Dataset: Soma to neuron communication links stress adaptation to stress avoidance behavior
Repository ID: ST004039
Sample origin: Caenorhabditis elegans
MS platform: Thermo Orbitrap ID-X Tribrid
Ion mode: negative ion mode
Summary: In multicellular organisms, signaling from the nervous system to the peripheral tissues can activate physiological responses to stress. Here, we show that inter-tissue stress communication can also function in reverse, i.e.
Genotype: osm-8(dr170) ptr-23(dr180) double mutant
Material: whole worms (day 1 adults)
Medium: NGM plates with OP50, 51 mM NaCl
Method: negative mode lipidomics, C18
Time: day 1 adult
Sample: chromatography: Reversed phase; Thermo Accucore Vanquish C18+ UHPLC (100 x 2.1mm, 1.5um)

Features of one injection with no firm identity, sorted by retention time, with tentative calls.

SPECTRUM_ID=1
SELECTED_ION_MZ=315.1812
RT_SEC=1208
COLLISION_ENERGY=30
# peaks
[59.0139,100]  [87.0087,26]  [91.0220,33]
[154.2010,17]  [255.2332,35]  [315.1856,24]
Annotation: Tentative composition C16H27O6-. A better scan would help confirm this. The spectrum may be mixed.
Peak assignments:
- 59.0139 C2H3O2-
- 87.0087 C3H3O3-

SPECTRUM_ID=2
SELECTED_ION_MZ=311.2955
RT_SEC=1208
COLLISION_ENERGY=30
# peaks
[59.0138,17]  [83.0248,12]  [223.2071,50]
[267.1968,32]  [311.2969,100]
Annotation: Likely formula C20H40O2 ([M-H]-, ion C20H39O2-). The spectrum may be mixed.
Peak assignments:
- 59.0138 C2H3O2-
- 223.2071 C15H27O-
- 311.2969 precursor

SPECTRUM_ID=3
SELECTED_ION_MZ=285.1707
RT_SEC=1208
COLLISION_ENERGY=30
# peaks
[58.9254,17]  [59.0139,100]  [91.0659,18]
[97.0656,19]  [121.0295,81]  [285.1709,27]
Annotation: Tentative composition C15H25O5-. The spectrum may be mixed.
Peak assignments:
- 59.0139 C2H3O2-
- 97.0656 C6H9O-
- 121.0295 C7H5O2-
- 285.1709 precursor

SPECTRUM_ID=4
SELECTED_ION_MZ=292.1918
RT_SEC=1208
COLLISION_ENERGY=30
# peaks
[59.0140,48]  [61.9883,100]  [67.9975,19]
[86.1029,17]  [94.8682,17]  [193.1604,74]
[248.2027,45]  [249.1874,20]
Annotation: Tentative composition C17H26NO3-. A better scan would help confirm this.
Peak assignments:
- 59.0140 C2H3O2-
- 193.1604 C13H21O-
- 248.2027 C16H26NO-

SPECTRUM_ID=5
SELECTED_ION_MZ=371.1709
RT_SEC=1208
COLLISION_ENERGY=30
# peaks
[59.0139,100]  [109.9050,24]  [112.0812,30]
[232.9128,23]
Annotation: Tentative composition C18H27O8-. The spectrum may be mixed.
Peak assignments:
- 59.0139 C2H3O2-

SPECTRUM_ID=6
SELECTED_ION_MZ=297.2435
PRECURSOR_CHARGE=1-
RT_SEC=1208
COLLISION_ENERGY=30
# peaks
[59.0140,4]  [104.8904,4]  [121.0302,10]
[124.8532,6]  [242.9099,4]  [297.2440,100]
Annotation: Tentative composition C18H33O3-. The spectrum may be mixed.

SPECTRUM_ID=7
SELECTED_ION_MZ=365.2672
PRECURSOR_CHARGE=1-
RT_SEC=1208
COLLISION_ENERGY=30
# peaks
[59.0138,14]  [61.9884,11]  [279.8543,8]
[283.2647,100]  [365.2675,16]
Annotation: Tentative composition C20H38NaO4-. This ion alone may not settle the call.
Peak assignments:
- 59.0138 C2H3O2-
- 283.2647 C18H35O2-
- 365.2675 precursor

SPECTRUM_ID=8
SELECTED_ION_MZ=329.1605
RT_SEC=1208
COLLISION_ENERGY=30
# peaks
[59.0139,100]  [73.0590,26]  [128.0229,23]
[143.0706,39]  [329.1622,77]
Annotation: Tentative composition C16H25O7-.
Peak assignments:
- 59.0139 C2H3O2-
- 143.0706 C7H11O3-
- 329.1622 precursor

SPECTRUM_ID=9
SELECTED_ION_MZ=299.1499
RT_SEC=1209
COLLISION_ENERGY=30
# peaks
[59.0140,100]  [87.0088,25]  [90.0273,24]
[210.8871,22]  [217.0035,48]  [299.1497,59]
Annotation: Tentative composition C15H23O6-. The spectrum may be mixed.
Peak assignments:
- 59.0140 C2H3O2-
- 87.0088 C3H3O3-
- 299.1497 precursor

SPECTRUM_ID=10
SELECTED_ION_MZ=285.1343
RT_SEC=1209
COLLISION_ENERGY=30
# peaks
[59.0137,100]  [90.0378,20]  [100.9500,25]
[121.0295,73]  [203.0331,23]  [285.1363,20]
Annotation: Tentative composition C14H21O6-. The spectrum may be mixed.
Peak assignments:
- 59.0137 C2H3O2-
- 121.0295 C7H5O2-
- 285.1363 precursor

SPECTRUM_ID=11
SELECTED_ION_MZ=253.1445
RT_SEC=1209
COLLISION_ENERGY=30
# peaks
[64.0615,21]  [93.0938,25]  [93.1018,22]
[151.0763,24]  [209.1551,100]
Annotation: Tentative composition C14H21O4-. The spectrum may be mixed.
Peak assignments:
- 151.0763 C9H11O2-
- 209.1551 C13H21O2-
Chance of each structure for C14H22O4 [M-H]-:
- C=C1C(=O)OC(CCCCCCCC)C1C(=O)O, p=0.26
- none of these, p=0.74

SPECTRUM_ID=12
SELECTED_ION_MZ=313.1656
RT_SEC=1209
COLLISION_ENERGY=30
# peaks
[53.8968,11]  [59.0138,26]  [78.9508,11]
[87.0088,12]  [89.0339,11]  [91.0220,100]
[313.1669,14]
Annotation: Tentative composition C16H25O6-. This ion alone may not settle the call. Some main peaks are unassigned, so the spectrum may be mixed. The spectrum may be mixed.

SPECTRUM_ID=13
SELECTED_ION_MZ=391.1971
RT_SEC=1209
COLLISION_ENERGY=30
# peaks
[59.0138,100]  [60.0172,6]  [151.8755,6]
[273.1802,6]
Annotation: Tentative composition C18H31O9-. The spectrum may be mixed.
Peak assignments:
- 59.0138 C2H3O2-

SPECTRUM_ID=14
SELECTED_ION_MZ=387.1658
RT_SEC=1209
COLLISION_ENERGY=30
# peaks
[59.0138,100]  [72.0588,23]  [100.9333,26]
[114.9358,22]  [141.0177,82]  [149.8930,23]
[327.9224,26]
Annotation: Tentative composition C18H27O9-. A better scan would help confirm this. Some main peaks are unassigned, so the spectrum may be mixed. The spectrum may be mixed.

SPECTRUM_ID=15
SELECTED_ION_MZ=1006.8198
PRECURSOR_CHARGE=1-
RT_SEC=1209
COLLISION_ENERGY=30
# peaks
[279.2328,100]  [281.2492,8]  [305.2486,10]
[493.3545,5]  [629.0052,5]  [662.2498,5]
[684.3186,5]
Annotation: Tentative composition C60H113NO8P-.
Peak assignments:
- 279.2328 C18H31O2-
- 281.2492 C18H33O2-
- 305.2486 C20H33O2-

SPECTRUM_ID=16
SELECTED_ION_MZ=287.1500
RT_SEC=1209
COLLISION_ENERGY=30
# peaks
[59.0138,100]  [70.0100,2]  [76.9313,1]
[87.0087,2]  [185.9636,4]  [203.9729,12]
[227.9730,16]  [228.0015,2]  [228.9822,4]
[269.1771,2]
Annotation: Tentative composition C14H23O6-. The spectrum may be mixed.
Peak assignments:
- 59.0138 C2H3O2-

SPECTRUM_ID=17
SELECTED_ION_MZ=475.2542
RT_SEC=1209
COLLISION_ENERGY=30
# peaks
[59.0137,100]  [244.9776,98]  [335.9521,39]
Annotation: Tentative composition C23H39O10-. This ion alone may not settle the call. The spectrum may be mixed.

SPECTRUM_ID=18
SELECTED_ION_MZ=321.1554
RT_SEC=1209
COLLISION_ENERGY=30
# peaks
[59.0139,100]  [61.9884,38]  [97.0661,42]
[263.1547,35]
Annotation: Tentative composition C14H25O8-.
Peak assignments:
- 59.0139 C2H3O2-
- 97.0661 C6H9O-

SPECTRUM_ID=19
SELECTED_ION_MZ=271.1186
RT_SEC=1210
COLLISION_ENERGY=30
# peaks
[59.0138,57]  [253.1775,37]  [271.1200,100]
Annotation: Ion formula C13H19O6-; adduct and structure open. A better scan would help confirm this. The spectrum may be mixed.
Peak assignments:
- 59.0138 C2H3O2-
- 271.1200 precursor

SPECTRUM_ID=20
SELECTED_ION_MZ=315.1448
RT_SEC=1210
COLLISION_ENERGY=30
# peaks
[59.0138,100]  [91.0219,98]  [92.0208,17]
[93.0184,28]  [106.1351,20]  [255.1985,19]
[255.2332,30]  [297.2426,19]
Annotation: Ion formula C15H23O7-; adduct and structure open. A better scan would help confirm this. Some main peaks are unassigned, so the spectrum may be mixed.

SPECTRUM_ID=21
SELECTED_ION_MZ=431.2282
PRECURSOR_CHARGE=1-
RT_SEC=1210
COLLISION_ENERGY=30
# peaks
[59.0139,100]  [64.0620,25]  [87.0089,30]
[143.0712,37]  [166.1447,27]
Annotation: Tentative composition C21H35O9-.
Peak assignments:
- 59.0139 C2H3O2-
- 87.0089 C3H3O3-
- 143.0712 C7H11O3-

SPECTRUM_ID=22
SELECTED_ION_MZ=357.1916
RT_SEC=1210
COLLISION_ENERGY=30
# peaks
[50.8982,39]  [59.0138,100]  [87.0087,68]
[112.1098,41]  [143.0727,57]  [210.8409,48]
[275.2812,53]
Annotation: Tentative composition C18H29O7-.

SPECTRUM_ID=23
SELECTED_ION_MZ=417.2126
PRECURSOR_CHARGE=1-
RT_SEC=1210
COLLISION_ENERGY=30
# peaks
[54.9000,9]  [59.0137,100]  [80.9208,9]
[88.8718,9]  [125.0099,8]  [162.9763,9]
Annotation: Tentative composition C20H33O9-. The spectrum may be mixed.
Peak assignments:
- 59.0137 C2H3O2-
- 125.0099 C2H5O6-

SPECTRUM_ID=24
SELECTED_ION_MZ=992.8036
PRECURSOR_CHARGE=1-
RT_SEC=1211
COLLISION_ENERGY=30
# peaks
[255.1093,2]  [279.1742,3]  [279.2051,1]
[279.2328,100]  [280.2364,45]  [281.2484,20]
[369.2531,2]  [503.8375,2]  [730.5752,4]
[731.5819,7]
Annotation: Likely formula C59H112NO8P ([M-H]-, ion C59H111NO8P-). Likely class: Glycerophospholipids.
Peak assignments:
- 279.2328 C18H31O2-
- 281.2484 C18H33O2-
- 730.5752 C41H81NO7P-
Chance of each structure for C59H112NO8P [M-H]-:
- CCCCCC=CCC=CCCCCCCCC(=O)OC(COC=CCCCCCCCCCCCCCCCC)COP(=O)(O)OCCNC(=O)CCCCCCCCCCCCCCCCC, p=0.30
- CCCCCC=CCC=CCCCCCCCC(=O)OC(COC=CCCCCCCCCCCCCCCCCCC)COP(=O)(O)OCCNC(=O)CCCCCCCCCCCCCCC, p=0.04
- none of these, p=0.66

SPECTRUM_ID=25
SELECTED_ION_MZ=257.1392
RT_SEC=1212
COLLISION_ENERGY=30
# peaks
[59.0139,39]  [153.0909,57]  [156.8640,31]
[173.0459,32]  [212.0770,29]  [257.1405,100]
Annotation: Ion formula C13H21O5-; adduct and structure open. A better scan would help confirm this. The spectrum may be mixed.

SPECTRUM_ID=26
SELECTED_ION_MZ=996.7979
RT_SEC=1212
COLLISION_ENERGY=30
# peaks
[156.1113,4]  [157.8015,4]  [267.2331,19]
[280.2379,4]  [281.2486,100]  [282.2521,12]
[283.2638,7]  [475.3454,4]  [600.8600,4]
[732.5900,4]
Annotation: Likely formula C58H112NO9P ([M-H]-, ion C58H111NO9P-). Likely class: Glycerophospholipids. A better scan would help confirm this. The spectrum may be mixed.
Peak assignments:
- 267.2331 C17H31O2-
- 281.2486 C18H33O2-
- 283.2638 C18H35O2-
- 732.5900 C41H83NO7P-
Chance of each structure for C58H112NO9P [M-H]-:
- CCCCCCC=CCCCCCCCCCC(=O)OCC(COP(=O)(O)OCCNC(=O)CCCCCCCCCCCCCCCCC)OC(=O)CCCCCCCCCCCCCCCC, p=0.16
- CCCCCCCCC=CCCCCCCCC(=O)OC(COC(=O)CCCCCCCCCCCCCCCC)COP(=O)(O)OCCNC(=O)CCCCCCCCCCCCCCCCC, p=0.12
- none of these, p=0.72

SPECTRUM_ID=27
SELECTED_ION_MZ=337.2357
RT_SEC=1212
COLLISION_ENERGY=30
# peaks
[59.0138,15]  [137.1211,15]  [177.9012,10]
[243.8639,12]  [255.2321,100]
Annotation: Tentative composition C18H34NaO4-. This ion alone may not settle the call.
Peak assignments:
- 59.0138 C2H3O2-
- 255.2321 C16H31O2-

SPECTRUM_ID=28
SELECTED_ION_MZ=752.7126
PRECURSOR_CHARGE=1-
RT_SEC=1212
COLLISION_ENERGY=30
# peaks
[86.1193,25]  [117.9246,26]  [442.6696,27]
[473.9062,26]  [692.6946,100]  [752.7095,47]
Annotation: Likely the lipid Cer 45:0;O2 (C45H91NO3, [M+CH3COO]-).

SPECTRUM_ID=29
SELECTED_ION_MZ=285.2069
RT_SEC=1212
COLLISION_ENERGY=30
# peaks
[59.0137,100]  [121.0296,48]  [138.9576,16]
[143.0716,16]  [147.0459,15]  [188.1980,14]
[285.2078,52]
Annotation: Tentative composition C16H29O4-. The spectrum may be mixed.
Peak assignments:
- 59.0137 C2H3O2-
- 121.0296 C7H5O2-
- 143.0716 C7H11O3-
- 285.2078 precursor

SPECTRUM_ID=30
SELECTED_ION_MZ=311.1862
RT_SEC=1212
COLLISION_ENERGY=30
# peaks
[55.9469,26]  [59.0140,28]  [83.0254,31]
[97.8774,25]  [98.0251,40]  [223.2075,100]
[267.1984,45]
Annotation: Ion formula C17H27O5-; adduct and structure open. A better scan would help confirm this. The spectrum may be mixed.

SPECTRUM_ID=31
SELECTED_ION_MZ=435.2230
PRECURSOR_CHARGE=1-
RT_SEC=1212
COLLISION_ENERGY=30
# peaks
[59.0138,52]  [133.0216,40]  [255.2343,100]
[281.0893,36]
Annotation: Tentative composition C20H35O10-. This ion alone may not settle the call.

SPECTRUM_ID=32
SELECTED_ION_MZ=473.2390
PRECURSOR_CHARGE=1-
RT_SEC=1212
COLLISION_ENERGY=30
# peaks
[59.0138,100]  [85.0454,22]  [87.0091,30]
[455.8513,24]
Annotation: Tentative composition C23H37O10-. This ion alone may not settle the call. The spectrum may be mixed.
Peak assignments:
- 59.0138 C2H3O2-
- 87.0091 C3H3O3-

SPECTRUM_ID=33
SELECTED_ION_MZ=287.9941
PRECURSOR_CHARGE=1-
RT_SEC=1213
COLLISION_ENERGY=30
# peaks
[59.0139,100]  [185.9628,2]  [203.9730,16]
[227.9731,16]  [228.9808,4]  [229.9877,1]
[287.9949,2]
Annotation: Mass differences fit C2H4O2 to 227.9731. Ranked ion formulas (unconfirmed): C8H8N3O5P2-, score 0.66. Top candidate: [M-H]- of C8H9N3O5P2. If C8H8N3O5P2-: peaks explained: 227.9731 C6H4N3O3P2-, 203.9730 C4H4N3O3P2-, 59.0139 C2H3O2-.

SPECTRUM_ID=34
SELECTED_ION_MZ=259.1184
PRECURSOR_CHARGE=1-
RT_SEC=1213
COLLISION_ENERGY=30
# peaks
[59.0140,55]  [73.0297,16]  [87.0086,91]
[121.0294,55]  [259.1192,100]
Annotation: Likely formula C12H20O6 ([M-H]-, ion C12H19O6-).
Peak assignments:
- 59.0140 C2H3O2-
- 73.0297 C3H5O2-
- 87.0086 C3H3O3-
- 121.0294 C7H5O2-
- 259.1192 precursor
